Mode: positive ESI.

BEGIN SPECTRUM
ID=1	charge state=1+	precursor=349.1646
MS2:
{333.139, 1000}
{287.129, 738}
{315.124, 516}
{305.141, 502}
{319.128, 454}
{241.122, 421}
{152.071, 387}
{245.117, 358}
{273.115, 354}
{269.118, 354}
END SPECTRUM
Ion formula C19H25O6+; adduct and structure open. Retention time: 258 s.

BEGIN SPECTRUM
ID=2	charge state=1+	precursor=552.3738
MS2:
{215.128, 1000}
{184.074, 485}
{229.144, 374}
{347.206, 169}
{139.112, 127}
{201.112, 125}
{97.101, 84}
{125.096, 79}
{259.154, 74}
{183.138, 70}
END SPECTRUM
Fragments with one fitting formula: 139.112 C9H15O+, 125.096 C8H13O+, 97.101 C7H13+. Retention time: 600 s.

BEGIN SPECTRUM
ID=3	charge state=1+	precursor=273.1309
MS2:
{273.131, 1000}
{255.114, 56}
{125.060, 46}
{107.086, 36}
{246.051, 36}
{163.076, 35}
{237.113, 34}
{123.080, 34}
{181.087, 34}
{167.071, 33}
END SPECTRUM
Ion C11H22NaO6+, likely [M+Na]+ of C11H22O6; structure open. This ion alone may not settle the call. (p = 0.73). Retention time: 214 s.
Peak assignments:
107.086 C8H11+
123.080 C8H11O+
125.060 C7H9O2+
163.076 C10H11O2+
167.071 C9H11O3+
181.087 C10H13O3+ loss of CH9NaO3
273.131 C11H22NaO6+ precursor

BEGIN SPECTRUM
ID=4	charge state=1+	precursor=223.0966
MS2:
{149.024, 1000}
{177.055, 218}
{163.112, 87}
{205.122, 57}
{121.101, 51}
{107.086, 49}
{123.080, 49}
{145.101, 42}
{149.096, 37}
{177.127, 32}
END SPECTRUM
[M+H]+ of C12H14O4; a weak lead is Diethyl phthalate, CCOC(=O)c1ccccc1C(=O)OCC or something close to it. (p = 0.61). Retention time: 541 s.
Candidates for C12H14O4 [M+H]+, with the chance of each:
Diethyl phthalate, CCOC(=O)c1ccccc1C(=O)OCC, p=47%
not listed, p=53%
Peak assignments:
107.086 C8H11+
121.101 C9H13+
123.080 C8H11O+
145.101 C11H13+ loss of CH2O4
149.024 C8H5O3+ loss of C4H10O
177.055 C10H9O3+ loss of C2H6O

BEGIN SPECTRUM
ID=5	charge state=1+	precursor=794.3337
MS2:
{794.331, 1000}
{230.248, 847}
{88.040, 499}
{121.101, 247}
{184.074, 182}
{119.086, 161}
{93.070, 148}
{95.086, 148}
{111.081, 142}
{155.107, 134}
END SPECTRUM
Fragments with one fitting formula: 155.107 C9H15O2+, 121.101 C9H13+, 119.086 C9H11+, 111.081 C7H11O+, 95.086 C7H11+, 93.070 C7H9+, 88.040 C3H6NO2+. Retention time: 576 s.

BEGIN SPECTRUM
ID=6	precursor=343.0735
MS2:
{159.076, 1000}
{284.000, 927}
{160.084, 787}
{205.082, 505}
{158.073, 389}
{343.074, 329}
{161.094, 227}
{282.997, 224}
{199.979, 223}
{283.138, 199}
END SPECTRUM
Mass differences fit C3H9N to 284.000. Fragments with one fitting formula: 159.076 C6H11N2O3+. Retention time: 273 s.

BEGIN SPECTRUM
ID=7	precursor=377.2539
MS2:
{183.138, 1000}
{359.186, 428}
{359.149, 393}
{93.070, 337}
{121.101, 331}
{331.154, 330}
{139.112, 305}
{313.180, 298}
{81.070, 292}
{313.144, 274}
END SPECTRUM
Tentative composition C19H37O7+. This ion alone may not settle the call. (p = 0.89). Retention time: 406 s.
Peak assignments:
81.070 C6H9+
93.070 C7H9+
121.101 C9H13+
139.112 C9H15O+
183.138 C11H19O2+

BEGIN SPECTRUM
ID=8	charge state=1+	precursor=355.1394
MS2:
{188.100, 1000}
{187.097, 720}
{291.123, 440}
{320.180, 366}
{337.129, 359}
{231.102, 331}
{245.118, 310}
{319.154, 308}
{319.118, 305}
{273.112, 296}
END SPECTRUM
Tentative composition C17H23O8+. (p = 0.54). Retention time: 292 s.
Peak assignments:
187.097 C9H15O4+
231.102 C14H15O3+
245.118 C15H17O3+
273.112 C16H17O4+ loss of CH6O4
291.123 C16H19O5+ loss of CH2O2 + H2O
319.118 C17H19O6+ loss of 2 H2O
337.129 C17H21O7+ loss of H2O

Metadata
Source given for the study: environmental samples
MS platform: Q Exactive
Sample: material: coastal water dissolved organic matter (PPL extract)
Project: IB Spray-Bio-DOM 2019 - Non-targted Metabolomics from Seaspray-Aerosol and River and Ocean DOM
